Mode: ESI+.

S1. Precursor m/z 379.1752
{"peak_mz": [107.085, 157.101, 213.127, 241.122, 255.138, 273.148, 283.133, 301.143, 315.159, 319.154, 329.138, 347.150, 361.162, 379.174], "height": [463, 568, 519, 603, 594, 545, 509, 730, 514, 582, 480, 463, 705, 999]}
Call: Likely formula C20H26O7 ([M+H]+, ion C20H27O7+). (p = 0.89). RT 7.2 min.
Assigned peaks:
107.085 = C8H11+
157.101 = C12H13+
213.127 = C15H17O+
241.122 = C16H17O2+
255.138 = C17H19O2+
273.148 = C17H21O3+
283.133 = C18H19O3+
301.143 = C18H21O4+
315.159 = C19H23O4+
319.154 = C18H23O5+
329.138 = C19H21O5+
347.150 = C19H23O6+
379.174 = C20H27O7+ precursor

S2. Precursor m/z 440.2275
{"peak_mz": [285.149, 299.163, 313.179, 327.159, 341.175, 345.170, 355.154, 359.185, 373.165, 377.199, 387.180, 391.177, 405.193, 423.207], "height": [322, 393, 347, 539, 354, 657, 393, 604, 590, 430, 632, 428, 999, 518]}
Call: Likely formula C22H30O8 ([M+NH4]+, ion C22H34NO8+). (p = 0.95). RT 7.3 min.
Assigned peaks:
299.163 = C19H23O3+
313.179 = C20H25O3+
327.159 = C20H23O4+
341.175 = C21H25O4+
345.170 = C20H25O5+
355.154 = C21H23O5+
359.185 = C21H27O5+
373.165 = C21H25O6+
387.180 = C22H27O6+

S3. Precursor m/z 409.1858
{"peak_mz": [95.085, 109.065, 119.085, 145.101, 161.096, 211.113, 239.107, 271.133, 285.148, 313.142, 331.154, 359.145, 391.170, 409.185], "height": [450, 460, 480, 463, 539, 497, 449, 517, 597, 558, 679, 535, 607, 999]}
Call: Ion formula probably C21H29O8+. (p = 0.82). RT 7.3 min.
Assigned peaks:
95.085 = C7H11+
109.065 = C7H9O+
119.085 = C9H11+
145.101 = C11H13+
161.096 = C11H13O+
211.113 = C15H15O+
271.133 = C17H19O3+
285.148 = C18H21O3+
313.142 = C19H21O4+
331.154 = C19H23O5+
409.185 = C21H29O8+ precursor

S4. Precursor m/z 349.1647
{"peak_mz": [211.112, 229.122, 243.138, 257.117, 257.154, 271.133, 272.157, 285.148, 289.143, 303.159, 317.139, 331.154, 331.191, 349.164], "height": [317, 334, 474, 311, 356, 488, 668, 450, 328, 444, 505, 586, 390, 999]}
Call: Ion formula C19H25O6+; adduct and structure open. (p = 1.00). RT 6.9 min.
Assigned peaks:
211.112 = C15H15O+
229.122 = C15H17O2+
243.138 = C16H19O2+
257.117 = C16H17O3+
257.154 = C17H21O2+
271.133 = C17H19O3+
285.148 = C18H21O3+
289.143 = C17H21O4+
303.159 = C18H23O4+
317.139 = C18H21O5+
331.154 = C19H23O5+
349.164 = C19H25O6+ precursor

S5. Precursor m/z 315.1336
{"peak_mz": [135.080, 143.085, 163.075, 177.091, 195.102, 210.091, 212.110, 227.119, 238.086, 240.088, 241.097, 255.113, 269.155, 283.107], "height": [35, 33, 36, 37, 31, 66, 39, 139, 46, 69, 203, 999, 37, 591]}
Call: Likely formula C17H18N2O4 ([M+H]+, ion C17H19N2O4+). (p = 0.78). RT 7.2 min.
Assigned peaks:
210.091 = C14H12NO+
227.119 = C14H15N2O+
238.086 = C15H12NO2+
241.097 = C14H13N2O2+
255.113 = C15H15N2O2+
283.107 = C16H15N2O3+

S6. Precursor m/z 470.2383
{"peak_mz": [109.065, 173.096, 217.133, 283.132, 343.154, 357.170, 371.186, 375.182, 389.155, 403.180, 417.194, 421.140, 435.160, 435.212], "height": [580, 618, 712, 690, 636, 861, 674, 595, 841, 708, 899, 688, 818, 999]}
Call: Likely formula C23H32O9 ([M+NH4]+, ion C23H36NO9+). RT 6.8 min.

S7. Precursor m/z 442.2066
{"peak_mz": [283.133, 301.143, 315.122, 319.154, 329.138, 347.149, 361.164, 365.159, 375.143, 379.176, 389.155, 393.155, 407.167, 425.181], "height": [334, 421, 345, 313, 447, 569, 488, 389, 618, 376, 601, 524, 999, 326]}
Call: Ion formula C21H32NO9+; adduct and structure open. (p = 1.00). RT 6.5 min.
Assigned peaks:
283.133 = C18H19O3+
301.143 = C18H21O4+
315.122 = C18H19O5+
319.154 = C18H23O5+
329.138 = C19H21O5+
347.149 = C19H23O6+
361.164 = C20H25O6+
365.159 = C19H25O7+
375.143 = C20H23O7+
379.176 = C20H27O7+
393.155 = C20H25O8+
425.181 = C21H29O9+

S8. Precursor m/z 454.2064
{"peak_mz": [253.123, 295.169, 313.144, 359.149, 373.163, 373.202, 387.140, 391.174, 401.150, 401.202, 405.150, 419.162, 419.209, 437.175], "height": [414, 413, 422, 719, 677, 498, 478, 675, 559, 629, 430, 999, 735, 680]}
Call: Ion formula C22H32NO9+; adduct and structure open. (p = 1.00). RT 6.7 min.
Assigned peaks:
295.169 = C20H23O2+
313.144 = C19H21O4+
359.149 = C20H23O6+
373.163 = C21H25O6+
391.174 = C21H27O7+
401.202 = C19H31NO8+•

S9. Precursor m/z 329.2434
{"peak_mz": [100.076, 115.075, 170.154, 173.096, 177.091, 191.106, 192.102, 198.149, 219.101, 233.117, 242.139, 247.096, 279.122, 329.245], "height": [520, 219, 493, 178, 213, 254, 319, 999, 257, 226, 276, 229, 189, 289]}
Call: Likely formula C17H32N2O4 ([M+H]+, ion C17H33N2O4+). This scan alone may not settle the call. (p = 0.91). RT 6.8 min.
Assigned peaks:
100.076 = C5H10NO+
115.075 = C6H11O2+
170.154 = C10H20NO+
173.096 = C12H13O+
177.091 = C11H13O2+
198.149 = C11H20NO2+
242.139 = C12H20NO4+
329.245 = C17H33N2O4+ precursor

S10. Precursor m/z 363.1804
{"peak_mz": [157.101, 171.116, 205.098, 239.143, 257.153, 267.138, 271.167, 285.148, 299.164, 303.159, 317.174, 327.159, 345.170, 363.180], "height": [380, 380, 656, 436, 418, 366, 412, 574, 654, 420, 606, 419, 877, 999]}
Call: Likely formula C20H26O6 ([M+H]+, ion C20H27O6+). (p = 0.83). RT 7.4 min.
Assigned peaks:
157.101 = C12H13+
171.116 = C13H15+
239.143 = C17H19O+
257.153 = C17H21O2+
267.138 = C18H19O2+
285.148 = C18H21O3+
299.164 = C19H23O3+
303.159 = C18H23O4+
317.174 = C19H25O4+
327.159 = C20H23O4+
345.170 = C20H25O5+
363.180 = C20H27O6+ precursor
Structure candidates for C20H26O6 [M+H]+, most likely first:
COC1=C(C)C2CC(=O)OC3CC4CCC(O)C(=O)C4(C)C(C1=O)C32C 0.05
gibberellin A34 methyl ester, C=C1CC23CC1CCC2C12CC(O)C(O)C(C)(C(=O)O1)C2C3C(=O)OC 0.04
COC(=O)C1C2C3(CCC(O)C2(C)C(=O)O3)C2CCC3(C)CC12CC3=O 0.04
C=C1CC23CC1CCC2C1(CCC(=O)O)OC(=O)C(C)C1C3C(=O)OC 0.03
none of these 0.84

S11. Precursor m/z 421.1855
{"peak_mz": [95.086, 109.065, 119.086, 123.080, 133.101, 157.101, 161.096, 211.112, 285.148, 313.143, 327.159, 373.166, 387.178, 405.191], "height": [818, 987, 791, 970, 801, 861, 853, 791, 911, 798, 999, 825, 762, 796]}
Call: Ion formula probably C22H29O8+. (p = 0.85). RT 7.3 min.
Assigned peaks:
95.086 = C7H11+
109.065 = C7H9O+
119.086 = C9H11+
123.080 = C8H11O+
133.101 = C10H13+
157.101 = C12H13+
161.096 = C11H13O+
211.112 = C15H15O+
285.148 = C18H21O3+
313.143 = C19H21O4+
327.159 = C20H23O4+
373.166 = C21H25O6+

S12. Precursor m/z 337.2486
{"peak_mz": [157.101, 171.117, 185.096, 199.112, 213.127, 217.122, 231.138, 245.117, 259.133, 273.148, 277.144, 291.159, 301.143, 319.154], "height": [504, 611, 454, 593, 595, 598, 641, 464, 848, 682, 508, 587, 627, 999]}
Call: Reads as calcium adduct ion (CaC13H37N4O3+). (p = 0.57). RT 6.8 min.

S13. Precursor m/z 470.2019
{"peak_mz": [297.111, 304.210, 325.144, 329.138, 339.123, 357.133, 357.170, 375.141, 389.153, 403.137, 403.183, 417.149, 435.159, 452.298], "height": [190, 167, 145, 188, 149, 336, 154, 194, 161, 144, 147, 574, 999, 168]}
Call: Likely formula C22H28O10 ([M+NH4]+, ion C22H32NO10+). RT 6.9 min.

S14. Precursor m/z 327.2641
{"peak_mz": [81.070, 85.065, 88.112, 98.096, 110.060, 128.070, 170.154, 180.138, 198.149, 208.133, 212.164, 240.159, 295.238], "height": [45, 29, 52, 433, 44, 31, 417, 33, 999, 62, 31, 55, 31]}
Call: Likely formula C18H34N2O3 ([M+H]+, ion C18H35N2O3+). (p = 0.89). RT 7.4 min.
Assigned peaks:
81.070 = C6H9+
88.112 = C5H14N+
98.096 = C6H12N+
110.060 = C6H8NO+
170.154 = C10H20NO+
198.149 = C11H20NO2+
240.159 = C13H22NO3+

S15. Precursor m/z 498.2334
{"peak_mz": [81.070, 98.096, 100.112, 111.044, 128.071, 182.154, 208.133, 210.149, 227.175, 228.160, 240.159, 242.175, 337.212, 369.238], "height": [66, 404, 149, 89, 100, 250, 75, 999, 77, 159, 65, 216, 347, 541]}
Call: Ion formula C24H36NO10+; adduct and structure open. This scan alone may not settle the call. (p = 0.95). RT 6.7 min.
Assigned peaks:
81.070 = C6H9+
111.044 = C6H7O2+
182.154 = C11H20NO+
208.133 = C12H18NO2+
210.149 = C12H20NO2+
228.160 = C12H22NO3+
240.159 = C13H22NO3+
242.175 = C13H24NO3+

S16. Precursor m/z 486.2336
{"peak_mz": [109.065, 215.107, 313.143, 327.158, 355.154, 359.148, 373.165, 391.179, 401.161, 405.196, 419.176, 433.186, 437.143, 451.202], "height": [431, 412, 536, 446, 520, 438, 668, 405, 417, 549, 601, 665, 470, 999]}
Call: Likely formula C23H32O10 ([M+NH4]+, ion C23H36NO10+). (p = 0.94). RT 6.5 min.
Assigned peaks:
109.065 = C7H9O+
215.107 = C14H15O2+
327.158 = C20H23O4+
355.154 = C21H23O5+
359.148 = C20H23O6+
373.165 = C21H25O6+
401.161 = C22H25O7+
433.186 = C23H29O8+

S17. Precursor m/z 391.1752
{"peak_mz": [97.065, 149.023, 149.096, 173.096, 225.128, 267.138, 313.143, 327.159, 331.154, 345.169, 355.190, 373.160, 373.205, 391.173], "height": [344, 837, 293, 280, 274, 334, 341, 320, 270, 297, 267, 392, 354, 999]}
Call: Likely formula C21H26O7 ([M+H]+, ion C21H27O7+). (p = 0.76). RT 7.2 min.
Assigned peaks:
97.065 = C6H9O+
149.023 = C8H5O3+
149.096 = C10H13O+
173.096 = C12H13O+
225.128 = C16H17O+
267.138 = C18H19O2+
313.143 = C19H21O4+
327.159 = C20H23O4+
331.154 = C19H23O5+
345.169 = C20H25O5+
391.173 = C21H27O7+ precursor

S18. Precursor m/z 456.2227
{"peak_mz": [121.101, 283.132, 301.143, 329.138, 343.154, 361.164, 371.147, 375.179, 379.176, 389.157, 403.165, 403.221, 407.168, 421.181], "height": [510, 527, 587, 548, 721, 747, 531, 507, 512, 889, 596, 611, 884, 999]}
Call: Ion formula C22H34NO9+; adduct and structure open. This scan alone may not settle the call. (p = 0.98). RT 7.4 min.
Assigned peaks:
121.101 = C9H13+
329.138 = C19H21O5+
343.154 = C20H23O5+
361.164 = C20H25O6+
375.179 = C21H27O6+
379.176 = C20H27O7+
403.221 = C19H33NO8+•

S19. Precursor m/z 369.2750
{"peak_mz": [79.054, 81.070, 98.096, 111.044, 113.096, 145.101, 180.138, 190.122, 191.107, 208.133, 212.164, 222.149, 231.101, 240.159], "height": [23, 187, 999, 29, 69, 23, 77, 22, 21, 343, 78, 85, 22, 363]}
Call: Candidate ion formulas, none certain: C20H37N2O4+ (92% of fragment height). The first would be C20H36N2O4 as [M+H]+. Under C20H37N2O4+: peaks explained: 240.159 C13H22NO3+, 222.149 C13H20NO2+, 212.164 C12H22NO2+, 208.133 C12H18NO2+, 180.138 C11H18NO+, 113.096 C7H13O+, 98.096 C6H12N+, 81.070 C6H9+. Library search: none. RT 6.8 min.

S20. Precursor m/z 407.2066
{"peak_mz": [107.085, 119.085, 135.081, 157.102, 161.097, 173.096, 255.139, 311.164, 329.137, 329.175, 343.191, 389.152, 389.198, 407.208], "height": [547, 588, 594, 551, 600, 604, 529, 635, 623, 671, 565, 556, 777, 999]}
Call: Likely formula C22H30O7 ([M+H]+, ion C22H31O7+). (p = 0.83). RT 7.3 min.
Assigned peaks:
107.085 = C8H11+
119.085 = C9H11+
135.081 = C9H11O+
157.102 = C12H13+
161.097 = C11H13O+
173.096 = C12H13O+
255.139 = C17H19O2+
311.164 = C20H23O3+
329.137 = C19H21O5+
329.175 = C20H25O4+
343.191 = C21H27O4+
407.208 = C22H31O7+ precursor

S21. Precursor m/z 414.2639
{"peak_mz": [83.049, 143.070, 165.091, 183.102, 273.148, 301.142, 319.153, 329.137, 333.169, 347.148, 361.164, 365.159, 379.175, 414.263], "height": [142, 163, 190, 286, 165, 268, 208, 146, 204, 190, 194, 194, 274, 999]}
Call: Ion formula probably C25H36NO4+. Class: Steroids and steroid derivatives. (p = 0.66). RT 7.0 min.
Assigned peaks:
83.049 = C5H7O+
143.070 = C7H11O3+
165.091 = C10H13O2+
183.102 = C10H15O3+
273.148 = C17H21O3+
301.142 = C18H21O4+
414.263 = C25H36NO4+ precursor

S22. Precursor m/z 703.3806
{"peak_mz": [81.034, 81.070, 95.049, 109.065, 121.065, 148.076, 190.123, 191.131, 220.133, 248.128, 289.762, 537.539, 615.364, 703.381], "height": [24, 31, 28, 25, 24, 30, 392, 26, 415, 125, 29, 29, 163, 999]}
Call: By mass alone: 121.065 C8H9O+, 109.065 C7H9O+, 95.049 C6H7O+, 81.070 C6H9+, 81.034 C5H5O+. Candidate ion formulas, none certain: C37H55N2O11+ (86% of fragment height). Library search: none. RT 6.6 min.

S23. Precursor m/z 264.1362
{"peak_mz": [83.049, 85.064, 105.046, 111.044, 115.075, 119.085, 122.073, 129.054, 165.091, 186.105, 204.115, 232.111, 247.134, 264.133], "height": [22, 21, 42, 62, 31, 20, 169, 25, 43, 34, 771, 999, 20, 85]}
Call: Ion formula probably C12H23ClNO3+. (p = 0.60). RT 7.1 min.
Assigned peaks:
105.046 = C5H10Cl+
111.044 = C6H7O2+
122.073 = C5H13ClN+
204.115 = C10H19ClNO+
232.111 = C11H19ClNO2+
264.133 = C12H23ClNO3+ precursor

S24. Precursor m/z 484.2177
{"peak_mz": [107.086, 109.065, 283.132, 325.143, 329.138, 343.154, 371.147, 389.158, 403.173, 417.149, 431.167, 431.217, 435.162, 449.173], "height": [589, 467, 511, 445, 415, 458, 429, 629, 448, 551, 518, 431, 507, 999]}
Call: Ion formula probably C23H34NO10+. (p = 0.57). RT 6.8 min.
Assigned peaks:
107.086 = C8H11+
109.065 = C7H9O+
325.143 = C20H21O4+
343.154 = C20H23O5+
389.158 = C21H25O7+
431.217 = C20H33NO9+•

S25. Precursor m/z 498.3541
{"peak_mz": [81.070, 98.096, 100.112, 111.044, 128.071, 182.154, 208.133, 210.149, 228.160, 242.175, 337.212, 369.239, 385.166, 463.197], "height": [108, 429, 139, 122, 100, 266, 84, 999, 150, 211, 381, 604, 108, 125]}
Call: Likely formula C26H47N3O6 ([M+H]+, ion C26H48N3O6+). (p = 0.71). RT 6.7 min.
Assigned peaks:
81.070 = C6H9+
98.096 = C6H12N+
100.112 = C6H14N+
111.044 = C6H7O2+
128.071 = C6H10NO2+
182.154 = C11H20NO+
208.133 = C12H18NO2+
210.149 = C12H20NO2+
228.160 = C12H22NO3+
242.175 = C13H24NO3+
337.212 = C18H29N2O4+
369.239 = C19H33N2O5+

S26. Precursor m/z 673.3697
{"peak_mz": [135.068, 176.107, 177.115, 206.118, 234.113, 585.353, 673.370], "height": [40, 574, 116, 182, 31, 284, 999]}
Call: Candidate ion formulas, none certain: C36H53N2O10+ (100% of fragment height). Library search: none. RT 6.9 min.

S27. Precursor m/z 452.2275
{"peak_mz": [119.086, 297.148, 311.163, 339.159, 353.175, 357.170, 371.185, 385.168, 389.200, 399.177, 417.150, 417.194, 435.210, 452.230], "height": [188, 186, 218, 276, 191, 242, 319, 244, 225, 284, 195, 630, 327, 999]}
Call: Likely formula C23H30O8 ([M+NH4]+, ion C23H34NO8+). (p = 0.94). RT 7.0 min.
Assigned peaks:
119.086 = C9H11+
311.163 = C20H23O3+
339.159 = C21H23O4+
353.175 = C22H25O4+
357.170 = C21H25O5+
371.185 = C22H27O5+
452.230 = C23H34NO8+ precursor

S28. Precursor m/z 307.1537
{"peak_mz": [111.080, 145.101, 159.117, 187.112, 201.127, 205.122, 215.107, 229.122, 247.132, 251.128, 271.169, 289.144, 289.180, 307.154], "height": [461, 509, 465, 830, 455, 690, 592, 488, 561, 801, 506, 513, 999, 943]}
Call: Ion formula C17H23O5+; adduct and structure open. (p = 1.00). RT 7.3 min.
Assigned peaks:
111.080 = C7H11O+
145.101 = C11H13+
159.117 = C12H15+
187.112 = C13H15O+
201.127 = C14H17O+
205.122 = C13H17O2+
215.107 = C14H15O2+
229.122 = C15H17O2+
247.132 = C15H19O3+
251.128 = C14H19O4+
289.144 = C17H21O4+
307.154 = C17H23O5+ precursor

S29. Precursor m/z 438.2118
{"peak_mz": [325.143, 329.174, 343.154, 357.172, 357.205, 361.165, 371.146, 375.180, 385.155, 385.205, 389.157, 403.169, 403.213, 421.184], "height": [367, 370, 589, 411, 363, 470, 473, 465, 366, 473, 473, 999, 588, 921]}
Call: Likely formula C22H28O8 ([M+NH4]+, ion C22H32NO8+). (p = 0.95). RT 7.4 min.
Assigned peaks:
325.143 = C20H21O4+
329.174 = C20H25O4+
343.154 = C20H23O5+
361.165 = C20H25O6+
375.180 = C21H27O6+
421.184 = C22H29O8+

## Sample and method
Source given for the study: environmental samples
MS platform: Q Exactive
Preparation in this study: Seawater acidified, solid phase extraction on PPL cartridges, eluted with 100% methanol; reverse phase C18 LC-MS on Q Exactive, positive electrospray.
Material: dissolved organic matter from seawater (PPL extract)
Extract: solid phase extraction (PPL), methanol
Method: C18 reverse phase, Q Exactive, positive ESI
Title: Lab ETNP 2017 and 2018
Accession: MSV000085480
